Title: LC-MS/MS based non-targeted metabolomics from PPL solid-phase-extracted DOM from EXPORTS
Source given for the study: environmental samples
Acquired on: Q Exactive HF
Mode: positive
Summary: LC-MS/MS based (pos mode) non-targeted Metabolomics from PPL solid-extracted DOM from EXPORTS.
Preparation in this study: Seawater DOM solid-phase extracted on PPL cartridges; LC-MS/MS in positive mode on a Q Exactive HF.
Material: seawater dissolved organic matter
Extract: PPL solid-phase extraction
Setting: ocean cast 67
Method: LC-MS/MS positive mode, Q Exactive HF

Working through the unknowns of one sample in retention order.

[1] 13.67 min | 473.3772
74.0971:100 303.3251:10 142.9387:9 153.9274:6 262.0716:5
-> Small ions: 74.0971 C4H12N+. Tentative formulas, best first: C26H53N2O3S+ (score 0.13, explains 48%).

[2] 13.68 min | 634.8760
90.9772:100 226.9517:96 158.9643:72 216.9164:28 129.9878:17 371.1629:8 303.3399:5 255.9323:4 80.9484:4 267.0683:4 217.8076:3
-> Likely inorganic or metal-containing ion.

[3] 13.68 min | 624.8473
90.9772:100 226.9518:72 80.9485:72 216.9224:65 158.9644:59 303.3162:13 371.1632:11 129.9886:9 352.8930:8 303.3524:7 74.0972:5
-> Likely inorganic or metal-containing ion.

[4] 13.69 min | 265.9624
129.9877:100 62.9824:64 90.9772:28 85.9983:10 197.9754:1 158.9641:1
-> Likely inorganic or metal-containing ion.

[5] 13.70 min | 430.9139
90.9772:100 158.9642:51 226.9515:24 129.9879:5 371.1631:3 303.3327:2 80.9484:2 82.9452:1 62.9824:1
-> Likely salt cluster ion: C6H6O12Na7+.

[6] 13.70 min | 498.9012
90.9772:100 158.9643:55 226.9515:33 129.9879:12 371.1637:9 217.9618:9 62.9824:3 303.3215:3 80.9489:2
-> Likely salt cluster ion: C7H3O10F6Na6+.

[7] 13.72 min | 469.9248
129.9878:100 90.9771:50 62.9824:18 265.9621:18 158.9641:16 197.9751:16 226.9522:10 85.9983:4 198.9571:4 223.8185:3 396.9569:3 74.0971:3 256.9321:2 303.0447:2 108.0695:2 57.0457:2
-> Likely inorganic or metal-containing ion.

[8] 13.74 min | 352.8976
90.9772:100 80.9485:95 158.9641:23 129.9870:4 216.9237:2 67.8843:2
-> Likely inorganic or metal-containing ion.
